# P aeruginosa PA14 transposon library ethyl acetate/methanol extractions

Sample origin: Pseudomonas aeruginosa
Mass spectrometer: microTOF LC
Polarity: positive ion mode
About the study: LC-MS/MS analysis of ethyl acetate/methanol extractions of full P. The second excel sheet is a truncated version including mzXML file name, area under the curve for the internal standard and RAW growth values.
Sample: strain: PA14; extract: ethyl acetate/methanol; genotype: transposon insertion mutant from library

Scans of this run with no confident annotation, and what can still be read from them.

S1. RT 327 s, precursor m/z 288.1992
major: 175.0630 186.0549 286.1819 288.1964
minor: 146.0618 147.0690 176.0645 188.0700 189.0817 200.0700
Probably not a sample metabolite as such: calcium adduct ion, CaC17H30N+.

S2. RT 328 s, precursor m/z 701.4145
major: 211.1290 [C10H20NaO3+] 315.1081 316.1055 333.1131 409.2847 410.2940 503.2342 519.7161 555.3492 [C28H52NaO9+] 701.4108 [C34H62NaO13+ precursor]
Likely formula C34H62O13 ([M+Na]+, ion C34H62NaO13+). A better scan would help confirm this.
Chance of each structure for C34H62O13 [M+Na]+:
CCCCCCCCCC(CC(=O)O)OC(=O)CC(CCCCCCC)OC1OC(C)C(O)C(O)C1OC1OC(C)C(O)C(O)C1O (28%)
not listed (72%)

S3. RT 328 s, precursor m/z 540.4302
major: 102.0928 [C5H12NO+] 283.2636 [C18H35O2+] 340.3203 [C21H42NO2+] 341.3199
minor: 123.1181 [C9H15+] 284.2648 300.2898 366.3366 [C23H44NO2+] 395.2704
Likely formula C31H57NO6 ([M+H]+, ion C31H58NO6+).
Chance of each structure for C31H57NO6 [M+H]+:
CCCCCCCCCCCCCCCC(=O)OCCN1C(C)(C)CC(OC(=O)CCC(=O)O)CC1(C)C (in silico) (23%)
not listed (77%)

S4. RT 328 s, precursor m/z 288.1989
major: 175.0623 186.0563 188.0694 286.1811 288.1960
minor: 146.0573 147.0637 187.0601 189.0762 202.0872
Probably not a sample metabolite as such: calcium adduct ion, CaC17H30N+.

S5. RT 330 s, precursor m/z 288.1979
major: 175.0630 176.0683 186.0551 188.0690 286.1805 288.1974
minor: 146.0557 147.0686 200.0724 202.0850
Probably not a sample metabolite as such: calcium adduct ion, CaC17H30N+.

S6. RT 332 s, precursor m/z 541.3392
major: 211.1291 [C10H20NaO3+] 283.2613 [C18H35O2+] 326.3064 340.3235 341.3247 357.1913 371.2040 395.2772 [C21H40NaO5+] 396.2796 541.3339 [C27H50NaO9+ precursor]
Likely formula C27H50O9 ([M+Na]+, ion C27H50NaO9+). A better scan would help confirm this.
Chance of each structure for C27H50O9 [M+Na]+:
CCCCCCCCC(CC(=O)OC(CCCCCCC)CC(=O)O)OC1OC(C)C(O)C(O)C1O (5%)
CCCCCCCCC(CC(=O)O)OC(=O)CC(CCCCCCC)OC1OC(C)C(O)C(O)C1O (in silico) (5%)
not listed (90%)

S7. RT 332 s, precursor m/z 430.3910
major: 311.2943 [C20H39O2+] 312.3002
minor: 146.9849 158.0587 169.0453 376.1723
[M]+ of C25H52NO4; a weak lead is bis(2-hydroxyethyl)-methyl-(2-octadecanoyloxyethyl)azanium, CCCCCCCCCCCCCCCCCC(=O)OCC[N+](C)(CCO)CCO or something close to it.
Chance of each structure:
bis(2-hydroxyethyl)-methyl-(2-octadecanoyloxyethyl)azanium, CCCCCCCCCCCCCCCCCC(=O)OCC[N+](C)(CCO)CCO as [M]+ (60%)
2-(2-prop-2-enoxyethoxy)ethyl octadecanoate, C=CCOCCOCCOC(=O)CCCCCCCCCCCCCCCCC as [M+NH4]+ (4%)
2-[2-[2-(methylamino)ethoxy]ethoxy]ethyl octadecanoate, CCCCCCCCCCCCCCCCCC(=O)OCCOCCOCCNC as [M+H]+ (3%)
not listed (33%)

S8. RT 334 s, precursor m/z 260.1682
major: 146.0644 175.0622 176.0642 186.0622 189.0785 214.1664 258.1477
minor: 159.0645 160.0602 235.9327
Probably not a sample metabolite as such: calcium adduct ion, CaC15H26N+.

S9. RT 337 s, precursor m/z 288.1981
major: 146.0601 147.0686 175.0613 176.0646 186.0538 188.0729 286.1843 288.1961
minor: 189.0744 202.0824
Probably not a sample metabolite as such: calcium adduct ion, CaC17H30N+.

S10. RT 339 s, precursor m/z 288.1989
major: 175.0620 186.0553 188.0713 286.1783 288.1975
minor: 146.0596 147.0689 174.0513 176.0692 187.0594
Probably not a sample metabolite as such: calcium adduct ion, CaC17H30N+.

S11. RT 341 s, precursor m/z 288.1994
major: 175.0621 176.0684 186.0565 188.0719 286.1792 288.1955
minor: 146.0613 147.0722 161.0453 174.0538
Probably not a sample metabolite as such: calcium adduct ion, CaC17H30N+.

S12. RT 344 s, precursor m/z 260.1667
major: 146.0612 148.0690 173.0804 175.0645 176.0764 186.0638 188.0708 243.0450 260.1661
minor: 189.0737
[M+H]+ of C16H21NO2, probably 2-heptyl-3-hydroxy-4(1H)-Quinolone, CCCCCCCc1nc2ccccc2c(O)c1O.

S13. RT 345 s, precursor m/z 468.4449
major: 102.0921 [C5H12NO+] 311.2950 [C20H39O2+] 312.3108 328.3216 [C20H42NO2+] 368.3529 [C23H46NO2+] 369.3545 394.3716 [C25H48NO2+] 468.4416 [C29H58NO3+ precursor]
minor: 192.9665 403.8748
[M+H]+ of C29H57NO3; a weak lead is CCCCCCCCCCCCCCCCCC(=O)OCCN1C(C)(C)CC(O)CC1(C)C or something close to it.
Chance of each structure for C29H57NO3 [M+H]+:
CCCCCCCCCCCCCCCCCC(=O)OCCN1C(C)(C)CC(O)CC1(C)C (58%)
not listed (42%)

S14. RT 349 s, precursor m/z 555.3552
major: 211.1311 239.1621 357.1858 [C16H30NaO7+] 385.2208 409.2937 410.2978 555.3502 [C28H52NaO9+ precursor]
minor: 169.0459 [C6H10NaO4+] 358.1912 386.2223
[M+Na]+ of C28H52O9; a weak lead is CCCCCCCCCC(CC(=O)O)OC(=O)CC(CCCCCCC)OC1OC(C)C(O)C(O)C1O or something close to it.
Chance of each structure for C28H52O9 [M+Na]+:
CCCCCCCCCC(CC(=O)O)OC(=O)CC(CCCCCCC)OC1OC(C)C(O)C(O)C1O (40%)
CCCCCCCCCC(CC(=O)OC(CCCCCCC)CC(=O)O)OC1OC(C)C(O)C(O)C1O (15%)
not listed (45%)

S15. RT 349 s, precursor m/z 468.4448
major: 311.2961 [C20H39O2+] 328.3233 [C20H42NO2+] 368.3513 [C23H46NO2+] 369.3557 468.4402 [C29H58NO3+ precursor]
minor: 102.0918 [C5H12NO+] 184.1706 [C11H22NO+] 312.2938 313.3018 370.3517
[M+H]+ of C29H57NO3; a weak lead is CCCCCCCCCCCCCCCCCC(=O)OCCN1C(C)(C)CC(O)CC1(C)C or something close to it.
Chance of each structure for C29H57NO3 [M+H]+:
CCCCCCCCCCCCCCCCCC(=O)OCCN1C(C)(C)CC(O)CC1(C)C (67%)
not listed (33%)

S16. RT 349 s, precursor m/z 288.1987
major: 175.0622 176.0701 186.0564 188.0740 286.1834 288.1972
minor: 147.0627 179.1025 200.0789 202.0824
Probably not a sample metabolite as such: calcium adduct ion, CaC17H30N+.

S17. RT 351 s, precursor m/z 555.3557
major: 211.1305 239.1632 357.1878 385.2225 409.2921 [C22H42NaO5+] 410.2953 555.3499 [C28H52NaO9+ precursor]
minor: 187.0573 [C6H12NaO5+] 212.1336 263.0444
[M+Na]+ of C28H52O9; a weak lead is CCCCCCCCCC(CC(=O)O)OC(=O)CC(CCCCCCC)OC1OC(C)C(O)C(O)C1O or something close to it.
Chance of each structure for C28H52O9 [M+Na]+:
CCCCCCCCCC(CC(=O)O)OC(=O)CC(CCCCCCC)OC1OC(C)C(O)C(O)C1O (40%)
CCCCCCCCCC(CC(=O)OC(CCCCCCC)CC(=O)O)OC1OC(C)C(O)C(O)C1O (15%)
not listed (45%)

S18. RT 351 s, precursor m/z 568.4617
major: 311.2953 [C20H39O2+] 368.3511 [C23H46NO2+] 369.3557
minor: 102.0907 [C5H12NO+] 123.1192 312.2923 [C19H38NO2+] 328.3298 568.4544 [C33H62NO6+ precursor]
Likely formula C33H61NO6 ([M+H]+, ion C33H62NO6+).
Chance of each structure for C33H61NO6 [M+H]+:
CCCCCCCCCCCCCCCCCC(=O)OCCN1C(C)(C)CC(OC(=O)CCC(=O)O)CC1(C)C (in silico) (22%)
not listed (78%)

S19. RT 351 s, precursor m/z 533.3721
major: 107.0873 [C8H11+] 135.1170 [C10H15+] 139.1135 [C9H15O+] 153.1281 [C10H17O+] 154.1311 163.1486 [C12H19+] 171.1377 [C10H19O2+] 181.1596 [C12H21O+] 182.1626 199.1700 [C12H23O2+]
[M+H]+ of C28H52O9; a weak lead is CCCCCCCCCC(CC(=O)OC(CCCCCCC)CC(=O)O)OC1OC(C)C(O)C(O)C1O or something close to it.
Chance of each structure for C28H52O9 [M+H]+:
CCCCCCCCCC(CC(=O)OC(CCCCCCC)CC(=O)O)OC1OC(C)C(O)C(O)C1O (26%)
CCCCCCCCCC(CC(=O)O)OC(=O)CC(CCCCCCC)OC1OC(C)C(O)C(O)C1O (18%)
not listed (56%)

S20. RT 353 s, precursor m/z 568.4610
major: 102.0901 [C5H12NO+] 311.2948 [C20H39O2+] 368.3546 [C23H46NO2+] 369.3549
minor: 123.1195 312.2968 370.3609 394.3708 [C25H48NO2+]
Likely formula C33H61NO6 ([M+H]+, ion C33H62NO6+).
Chance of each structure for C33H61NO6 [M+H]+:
CCCCCCCCCCCCCCCCCC(=O)OCCN1C(C)(C)CC(OC(=O)CCC(=O)O)CC1(C)C (in silico) (22%)
not listed (78%)

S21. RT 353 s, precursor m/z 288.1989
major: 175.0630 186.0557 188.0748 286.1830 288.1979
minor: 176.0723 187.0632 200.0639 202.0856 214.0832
Probably not a sample metabolite as such: magnesium adduct ion, MgC14H29N2ONa+.

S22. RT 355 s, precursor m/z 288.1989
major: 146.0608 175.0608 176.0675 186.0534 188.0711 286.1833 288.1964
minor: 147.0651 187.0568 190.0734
Ion formula C18H26NO2+; adduct and structure open.

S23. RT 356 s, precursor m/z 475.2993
major: 251.0453 [C12H12O4P+] 307.1094 [C16H20O4P+] 308.1179 363.1729 [C20H28O4P+]
minor: 102.0946 175.0146 [C6H8O4P+] 252.0547 364.1761 417.6716 429.2004
Likely formula C28H43O4P ([M+H]+, ion C28H44O4P+).
Chance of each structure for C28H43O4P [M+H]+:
bis(2,4-ditert-butylphenyl) hydrogen phosphate, CC(C)(C)c1ccc(OP(=O)(O)Oc2ccc(C(C)(C)C)cc2C(C)(C)C)c(C(C)(C)C)c1 (30%)
bis(2,6-ditert-butylphenyl) hydrogen phosphate, CC(C)(C)c1cccc(C(C)(C)C)c1OP(=O)(O)Oc1c(C(C)(C)C)cccc1C(C)(C)C (7%)
CC(C)(C)CC(C)(C)c1ccc(OP(=O)(O)Oc2ccc(C(C)(C)CC(C)(C)C)cc2)cc1 (4%)
bis(3,5-ditert-butylphenyl) hydrogen phosphate, CC(C)(C)c1cc(OP(=O)(O)Oc2cc(C(C)(C)C)cc(C(C)(C)C)c2)cc(C(C)(C)C)c1 (3%)
not listed (56%)

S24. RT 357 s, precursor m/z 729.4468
major: 169.0440 239.1589 [C12H24NaO3+] 315.1031 385.2155 437.3183 438.3338 531.2769 583.3846 584.3759 729.4382 [C36H66NaO13+ precursor]
Tentative composition C36H66NaO13+. A better scan would help confirm this.
Chance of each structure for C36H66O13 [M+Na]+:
CCCCCCCCCCCC(CC(=O)OC(CCCCCCC)CC(=O)O)OC1OC(C)C(O)C(O)C1OC1OC(C)C(O)C(O)C1O (in silico) (12%)
not listed (88%)

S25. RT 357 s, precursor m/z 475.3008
major: 251.0465 307.1092 [C16H20O4P+] 363.1703 [C20H28O4P+] 364.1772
minor: 147.1162 253.0526 308.1138 365.1730 381.1814 459.3018
Likely formula C28H43O4P ([M+H]+, ion C28H44O4P+).
Chance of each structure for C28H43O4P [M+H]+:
bis(2,4-ditert-butylphenyl) hydrogen phosphate, CC(C)(C)c1ccc(OP(=O)(O)Oc2ccc(C(C)(C)C)cc2C(C)(C)C)c(C(C)(C)C)c1 (30%)
bis(2,6-ditert-butylphenyl) hydrogen phosphate, CC(C)(C)c1cccc(C(C)(C)C)c1OP(=O)(O)Oc1c(C(C)(C)C)cccc1C(C)(C)C (7%)
CC(C)(C)CC(C)(C)c1ccc(OP(=O)(O)Oc2ccc(C(C)(C)CC(C)(C)C)cc2)cc1 (4%)
bis(3,5-ditert-butylphenyl) hydrogen phosphate, CC(C)(C)c1cc(OP(=O)(O)Oc2cc(C(C)(C)C)cc(C(C)(C)C)c2)cc(C(C)(C)C)c1 (3%)
not listed (56%)

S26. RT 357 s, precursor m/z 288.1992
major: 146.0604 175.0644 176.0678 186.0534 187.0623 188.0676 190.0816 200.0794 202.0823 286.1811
Probably not a sample metabolite as such: calcium adduct ion, CaC17H30N+.

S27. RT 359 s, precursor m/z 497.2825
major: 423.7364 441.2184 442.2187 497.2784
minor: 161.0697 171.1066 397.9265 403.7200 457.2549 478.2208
Ion formula C28H43NaO4P+; adduct and structure open. Another ion of the same compound would help confirm this.

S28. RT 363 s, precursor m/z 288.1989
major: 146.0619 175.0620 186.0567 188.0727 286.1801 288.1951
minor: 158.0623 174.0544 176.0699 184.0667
Probably not a sample metabolite as such: calcium adduct ion, CaC17H30N+.

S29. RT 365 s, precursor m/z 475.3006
major: 251.0472 252.0498 307.1101 [C16H20O4P+] 308.1139 363.1721 [C20H28O4P+] 364.1727
minor: 147.1144 175.0144 [C6H8O4P+] 269.0545 365.1779
Likely formula C28H43O4P ([M+H]+, ion C28H44O4P+).
Chance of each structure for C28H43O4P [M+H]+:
bis(2,4-ditert-butylphenyl) hydrogen phosphate, CC(C)(C)c1ccc(OP(=O)(O)Oc2ccc(C(C)(C)C)cc2C(C)(C)C)c(C(C)(C)C)c1 (30%)
bis(2,6-ditert-butylphenyl) hydrogen phosphate, CC(C)(C)c1cccc(C(C)(C)C)c1OP(=O)(O)Oc1c(C(C)(C)C)cccc1C(C)(C)C (7%)
CC(C)(C)CC(C)(C)c1ccc(OP(=O)(O)Oc2ccc(C(C)(C)CC(C)(C)C)cc2)cc1 (4%)
bis(3,5-ditert-butylphenyl) hydrogen phosphate, CC(C)(C)c1cc(OP(=O)(O)Oc2cc(C(C)(C)C)cc(C(C)(C)C)c2)cc(C(C)(C)C)c1 (3%)
not listed (56%)

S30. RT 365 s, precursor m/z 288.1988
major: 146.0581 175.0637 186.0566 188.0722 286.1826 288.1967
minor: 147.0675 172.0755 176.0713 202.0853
Probably not a sample metabolite as such: calcium adduct ion, CaC17H30N+.

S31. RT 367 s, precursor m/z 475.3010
major: 251.0475 252.0523 307.1091 [C16H20O4P+] 308.1148 363.1712 [C20H28O4P+] 364.1804
minor: 147.1205 153.0744 175.0144 475.3021 [C28H44O4P+ precursor]
Likely formula C28H43O4P ([M+H]+, ion C28H44O4P+).
Chance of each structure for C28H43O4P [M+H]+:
bis(2,4-ditert-butylphenyl) hydrogen phosphate, CC(C)(C)c1ccc(OP(=O)(O)Oc2ccc(C(C)(C)C)cc2C(C)(C)C)c(C(C)(C)C)c1 (30%)
bis(2,6-ditert-butylphenyl) hydrogen phosphate, CC(C)(C)c1cccc(C(C)(C)C)c1OP(=O)(O)Oc1c(C(C)(C)C)cccc1C(C)(C)C (7%)
CC(C)(C)CC(C)(C)c1ccc(OP(=O)(O)Oc2ccc(C(C)(C)CC(C)(C)C)cc2)cc1 (4%)
bis(3,5-ditert-butylphenyl) hydrogen phosphate, CC(C)(C)c1cc(OP(=O)(O)Oc2cc(C(C)(C)C)cc(C(C)(C)C)c2)cc(C(C)(C)C)c1 (3%)
not listed (56%)

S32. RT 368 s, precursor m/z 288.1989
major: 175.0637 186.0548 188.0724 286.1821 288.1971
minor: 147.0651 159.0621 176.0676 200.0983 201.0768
Probably not a sample metabolite as such: calcium adduct ion, CaC17H30N+.

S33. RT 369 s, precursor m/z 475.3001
major: 251.0452 [C12H12O4P+] 252.0528 307.1111 [C16H20O4P+] 308.1136 363.1719 [C20H28O4P+] 364.1777
minor: 91.0499 147.1156 [C11H15+] 213.0860 253.0514
Likely formula C28H43O4P ([M+H]+, ion C28H44O4P+).
Chance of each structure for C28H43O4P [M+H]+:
bis(2,4-ditert-butylphenyl) hydrogen phosphate, CC(C)(C)c1ccc(OP(=O)(O)Oc2ccc(C(C)(C)C)cc2C(C)(C)C)c(C(C)(C)C)c1 (30%)
bis(2,6-ditert-butylphenyl) hydrogen phosphate, CC(C)(C)c1cccc(C(C)(C)C)c1OP(=O)(O)Oc1c(C(C)(C)C)cccc1C(C)(C)C (7%)
CC(C)(C)CC(C)(C)c1ccc(OP(=O)(O)Oc2ccc(C(C)(C)CC(C)(C)C)cc2)cc1 (4%)
bis(3,5-ditert-butylphenyl) hydrogen phosphate, CC(C)(C)c1cc(OP(=O)(O)Oc2cc(C(C)(C)C)cc(C(C)(C)C)c2)cc(C(C)(C)C)c1 (3%)
not listed (56%)

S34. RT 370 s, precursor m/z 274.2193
major: 258.1867 [C17H24NO+] 259.1929 272.1968 274.2184 [C18H28NO+ precursor]
minor: 110.9537 121.0635 [C8H9O+] 158.0587 160.0684 244.2087 [C17H26N+] 260.2119
Likely formula C18H27NO ([M+H]+, ion C18H28NO+). A better scan would help confirm this.
Chance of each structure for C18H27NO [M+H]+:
CCc1cc2c3c(c1O)C(C)(C)CCN3CCC2(C)C (10%)
5,7-ditert-butyl-2-propan-2-yl-1,3-benzoxazole, CC(C)c1nc2cc(C(C)(C)C)cc(C(C)(C)C)c2o1 (10%)
CC(C)(C)c1cc(C2=NCCC2)cc(C(C)(C)C)c1O (in silico) (4%)
not listed (76%)
